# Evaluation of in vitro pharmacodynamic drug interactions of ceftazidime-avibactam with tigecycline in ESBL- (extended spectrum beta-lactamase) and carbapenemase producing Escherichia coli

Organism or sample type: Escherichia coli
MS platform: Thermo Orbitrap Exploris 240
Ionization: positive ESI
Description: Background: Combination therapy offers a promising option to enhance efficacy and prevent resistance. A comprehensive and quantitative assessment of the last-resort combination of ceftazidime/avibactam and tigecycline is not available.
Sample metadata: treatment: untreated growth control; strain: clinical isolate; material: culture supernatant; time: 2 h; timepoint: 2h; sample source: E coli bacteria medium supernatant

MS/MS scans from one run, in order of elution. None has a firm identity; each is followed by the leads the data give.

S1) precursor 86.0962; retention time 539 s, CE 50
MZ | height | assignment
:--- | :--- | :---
41.0385 | 2355 | C3H5+ (loss of C2H7N)
42.0337 | 402 | C2H4N+ (loss of C3H8)
43.0542 | 1376 | C3H7+ (loss of C2H5N)
44.0494 | 5425 | C2H6N+ (loss of C3H6)
56.0493 | 704 | C3H6N+ (loss of C2H6)
57.0334 | 449 | 
57.0572 | 513 | 
58.0287 | 470 | 
58.0651 | 366 | C3H8N+ (loss of C2H4)
68.0493 | 2043 | 
69.0333 | 282 | 
69.0697 | 2023 | C5H9+ (loss of NH3)
86.0963 | 10000 | C5H12N+ (precursor)
-> C5H12N+; most likely C5H11N as [M+H]+. No structure assigned. Confidence 0.72.
Ranked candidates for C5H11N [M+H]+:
0.13 pentan-2-imine, CCCC(C)=N
0.03 2-methylbutan-1-imine, CCC(C)C=N
0.84 something else

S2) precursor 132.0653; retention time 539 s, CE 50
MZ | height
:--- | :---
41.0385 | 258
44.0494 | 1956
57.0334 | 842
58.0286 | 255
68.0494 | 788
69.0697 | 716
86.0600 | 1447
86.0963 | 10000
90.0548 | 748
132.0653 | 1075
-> The ion is C5H10NO3+. Some main peaks are unassigned, so the spectrum may be mixed. The spectrum may be mixed.

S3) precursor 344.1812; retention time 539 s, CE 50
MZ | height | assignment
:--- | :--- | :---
70.0650 | 10000 | C4H8N+
72.0806 | 632 | C4H10N+
86.0963 | 798 | C5H12N+
169.1339 | 561 | C9H17N2O+ (loss of C6H9NO5)
199.1078 | 202 | 
247.1297 | 231 | 
-> [M+H]+ of C15H25N3O6; probably Pro-Val-Glu, CC(C)C(NC(=O)C1CCCN1)C(=O)NC(CCC(=O)O)C(=O)O or a near isomer. Confidence 0.73.
Ranked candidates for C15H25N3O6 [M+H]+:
0.73 Pro-Val-Glu, CC(C)C(NC(=O)C1CCCN1)C(=O)NC(CCC(=O)O)C(=O)O
0.27 something else

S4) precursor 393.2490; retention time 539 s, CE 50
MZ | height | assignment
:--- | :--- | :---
55.0544 | 407 | C4H7+
72.0806 | 5269 | C4H10N+
74.0238 | 574 | C2H4NO2+
83.1066 | 346 | 
84.0807 | 4836 | C5H10N+
86.0601 | 1249 | C4H8NO+
103.0548 | 378 | 
120.0805 | 10000 | C8H10N+
129.1021 | 1462 | C6H13N2O+
130.0863 | 1974 | C6H12NO2+
147.1131 | 2047 | C6H15N2O2+
166.0535 | 522 | 
189.0868 | 704 | C7H13N2O4+
219.1488 | 1685 | C13H19N2O+ (loss of C7H14N2O3)
-> Tentatively valylphenylalanyllysine, CC(C)C(N)C(=O)NC(Cc1ccccc1)C(=O)NC(CCCCN)C(=O)O or a related isomer (C20H32N4O4, [M+H]+). Likely class: Polypeptides. Confidence 0.69.
Ranked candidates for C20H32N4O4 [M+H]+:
0.69 valylphenylalanyllysine, CC(C)C(N)C(=O)NC(Cc1ccccc1)C(=O)NC(CCCCN)C(=O)O
0.31 something else

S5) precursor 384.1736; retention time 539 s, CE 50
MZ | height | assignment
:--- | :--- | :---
70.0651 | 5098 | C4H8N+
103.0720 | 1752 | 
142.0479 | 2062 | C4H9NNaO3+
152.0316 | 2279 | C5H7NNaO3+
170.0427 | 4177 | C5H9NNaO4+
227.0651 | 2484 | C9H11N2O5+ (loss of C6H16NNaO2)
255.1317 | 2444 | C10H20N2NaO4+ (loss of C5H7NO3)
271.0898 | 7637 | C9H16N2NaO6+ (loss of C6H11NO)
340.1490 | 6133 | 
371.1143 | 2046 | 
384.1757 | 10000 | C15H27N3NaO7+ (precursor)
-> Tentatively Thr-Ile-Glu, CCC(C)C(NC(=O)C(N)C(C)O)C(=O)NC(CCC(=O)O)C(=O)O or a related isomer (C15H27N3O7, [M+Na]+). Confidence 0.51.

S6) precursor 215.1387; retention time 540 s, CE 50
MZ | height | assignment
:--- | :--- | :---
70.0650 | 10000 | C4H8N+ (loss of C6H11NO3)
72.0806 | 258 | 
116.0707 | 231 | 
215.1390 | 304 | C10H19N2O3+ (precursor)
-> [M+H]+ of C10H18N2O3; probably H-Pro-Val-OH, CC(C)C(NC(=O)C1CCCN1)C(=O)O or a near isomer. Likely class: Carboxylic acids and derivatives. Confidence 0.78.
Ranked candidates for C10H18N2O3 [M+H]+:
0.78 H-Pro-Val-OH, CC(C)C(NC(=O)C1CCCN1)C(=O)O
0.22 something else

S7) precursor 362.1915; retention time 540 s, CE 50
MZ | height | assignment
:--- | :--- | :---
56.0493 | 2830 | C3H6N+
58.0650 | 951 | C3H8N+
69.0698 | 861 | C5H9+
74.0599 | 8027 | C3H8NO+
84.0442 | 4321 | C4H6NO+
84.0807 | 2168 | C5H10N+
85.0837 | 1204 | 
86.0963 | 10000 | C5H12N+
101.0707 | 3328 | C4H9N2O+
102.0546 | 1754 | C4H8NO2+
140.0701 | 2312 | C7H10NO2+
142.1222 | 1124 | C8H16NO+
168.0651 | 740 | C8H10NO3+ (loss of C7H18N2O4)
185.0929 | 818 | 
187.1438 | 8350 | C9H19N2O2+ (loss of C6H9NO5)
203.1027 | 3154 | C8H15N2O4+ (loss of C7H13NO3)
231.0976 | 821 | C9H15N2O5+ (loss of C6H13NO2)
243.1341 | 770 | C11H19N2O4+ (loss of C4H9NO3)
-> Tentatively Thr-Glu-Ile, CCC(C)C(NC(=O)C(CCC(=O)O)NC(=O)C(N)C(C)O)C(=O)O or a related isomer (C15H27N3O7, [M+H]+). Confidence 0.51.
Ranked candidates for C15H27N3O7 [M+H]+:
0.17 Thr-Glu-Ile, CCC(C)C(NC(=O)C(CCC(=O)O)NC(=O)C(N)C(C)O)C(=O)O
0.03 Thr-Ile-Glu, CCC(C)C(NC(=O)C(N)C(C)O)C(=O)NC(CCC(=O)O)C(=O)O
0.80 something else

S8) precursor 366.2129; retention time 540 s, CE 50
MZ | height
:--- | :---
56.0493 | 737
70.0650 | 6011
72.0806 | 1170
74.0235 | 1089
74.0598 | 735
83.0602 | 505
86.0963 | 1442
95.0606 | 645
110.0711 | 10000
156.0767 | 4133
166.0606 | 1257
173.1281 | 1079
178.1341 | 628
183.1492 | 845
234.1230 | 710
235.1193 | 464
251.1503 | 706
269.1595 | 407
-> By mass alone: 173.1281 C8H17N2O2+, 166.0606 C7H8N3O2+, 156.0767 C6H10N3O2+, 110.0711 C5H8N3+, 95.0606 C5H7N2+, 86.0963 C5H12N+, 83.0602 C4H7N2+, 74.0598 C3H8NO+, 74.0235 C2H4NO2+, 72.0806 C4H10N+, 70.0650 C4H8N+, 56.0493 C3H6N+.

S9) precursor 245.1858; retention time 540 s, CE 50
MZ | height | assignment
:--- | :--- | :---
69.0698 | 885 | C5H9+ (loss of C7H16N2O3)
70.0650 | 2759 | C4H8N+ (loss of C8H17NO3)
71.0684 | 701 | 
84.0804 | 370 | 
86.0963 | 10000 | C5H12N+ (loss of C7H13NO3)
120.0305 | 220 | 
120.0803 | 285 | 
186.0957 | 701 | 
239.9214 | 229 | 
-> Tentatively H-Leu-Ile-OH, CCC(C)C(NC(=O)C(N)CC(C)C)C(=O)O or a related isomer (C12H24N2O3, [M+H]+). Likely class: Carboxylic acids and derivatives. Confidence 0.57.

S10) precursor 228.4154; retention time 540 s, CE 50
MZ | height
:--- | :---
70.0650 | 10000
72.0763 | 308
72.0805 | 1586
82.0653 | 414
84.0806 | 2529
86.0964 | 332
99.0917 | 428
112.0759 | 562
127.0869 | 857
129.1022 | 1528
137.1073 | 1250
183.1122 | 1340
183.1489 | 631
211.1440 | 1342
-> No annotation.

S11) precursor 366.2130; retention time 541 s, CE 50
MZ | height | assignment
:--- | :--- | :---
52.9283 | 941 | 
70.0650 | 8472 | C4H8N+
71.0684 | 1704 | 
74.0235 | 1091 | C2H4NO2+
86.0965 | 1803 | C5H12N+
87.0999 | 1108 | 
95.0605 | 1241 | C5H7N2+
110.0710 | 10000 | C5H8N3+
111.0751 | 1497 | 
156.0765 | 4412 | C6H10N3O2+
157.0803 | 1996 | 
174.1324 | 1278 | 
252.0966 | 1476 | 
323.1347 | 1064 | 
-> Tentatively CCC(C)C(NC(=O)C1CCCN1)C(=O)NC(Cc1cnc[nH]1)C(=O)O or a related isomer (C17H27N5O4, [M+H]+). A better scan would help confirm this. Confidence 0.50.
Ranked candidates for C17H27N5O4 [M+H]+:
0.16 CCC(C)C(NC(=O)C1CCCN1)C(=O)NC(Cc1cnc[nH]1)C(=O)O
0.07 CC(C)CC(NC(=O)C1CCCN1)C(=O)NC(Cc1cnc[nH]1)C(=O)O
0.77 something else

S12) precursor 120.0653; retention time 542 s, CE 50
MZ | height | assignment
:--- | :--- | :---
42.0339 | 221 | 
46.0285 | 224 | 
56.0494 | 9508 | C3H6N+ (loss of CH2O2 + H2O)
57.0333 | 873 | C3H5O+ (loss of CH5NO2)
74.0599 | 10000 | C3H8NO+ (loss of CH2O2)
77.0386 | 381 | 
84.0445 | 753 | C4H6NO+ (loss of 2 H2O)
91.0541 | 575 | 
93.0696 | 1235 | 
102.0548 | 2057 | C4H8NO2+ (loss of H2O)
103.0540 | 6446 | 
-> Likely threonine, CC(O)C(N)C(=O)O (C4H9NO3, [M+H]+). Likely class: Carboxylic acids and derivatives. Confidence 0.75.
Ranked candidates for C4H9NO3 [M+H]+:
0.75 threonine, CC(O)C(N)C(=O)O
0.05 Homoserine, NC(CCO)C(=O)O
0.20 something else

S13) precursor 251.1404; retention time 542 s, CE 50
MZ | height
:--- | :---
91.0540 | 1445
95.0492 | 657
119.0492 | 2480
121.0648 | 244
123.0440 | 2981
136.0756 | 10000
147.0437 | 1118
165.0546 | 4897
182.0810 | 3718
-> By mass alone: 136.0756 C8H10NO+, 123.0440 C7H7O2+, 95.0492 C6H7O+, 91.0540 C7H7+.

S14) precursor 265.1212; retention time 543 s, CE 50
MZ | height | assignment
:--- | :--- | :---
55.0541 | 1569 | C4H7+
56.0493 | 1940 | C3H6N+
72.0806 | 10000 | C4H10N+ (loss of C6H11NO4S)
74.0235 | 5317 | C2H4NO2+ (loss of C8H17NO2S)
75.0261 | 1661 | 
84.0442 | 1816 | C4H6NO+ (loss of C6H15NO3S)
102.0548 | 884 | C4H8NO2+ (loss of C6H13NO2S)
110.0714 | 337 | 
120.0804 | 714 | C8H10N+ (loss of C2H11NO4S)
130.0495 | 2539 | C5H8NO3+ (loss of C5H13NOS)
149.0264 | 908 | C5H9O3S+ (loss of C5H12N2O)
166.0531 | 5249 | C5H12NO3S+ (loss of C5H9NO)
166.0863 | 320 | 
201.1236 | 1108 | C9H17N2O3+ (loss of CH4OS)
-> Tentatively CC(C)C(N)C(=O)NC(CC[S+](C)[O-])C(=O)O or a related isomer (C10H20N2O4S, [M+H]+). Likely class: Carboxylic acids and derivatives. Confidence 0.65.
Ranked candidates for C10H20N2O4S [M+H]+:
0.65 CC(C)C(N)C(=O)NC(CC[S+](C)[O-])C(=O)O
0.35 something else

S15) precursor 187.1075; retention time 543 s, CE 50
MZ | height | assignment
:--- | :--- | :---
44.0494 | 289 | 
70.0650 | 10000 | C4H8N+ (loss of C4H7NO3)
116.0703 | 559 | C5H10NO2+ (loss of C3H5NO)
187.1078 | 314 | C8H15N2O3+ (precursor)
-> Tentatively Alanyl-proline, CC(N)C(=O)N1CCCC1C(=O)O or a related isomer (C8H14N2O3, [M+H]+). Likely class: Carboxylic acids and derivatives. Confidence 0.62.
Ranked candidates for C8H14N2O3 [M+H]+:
0.62 Alanyl-proline, CC(N)C(=O)N1CCCC1C(=O)O
0.38 something else
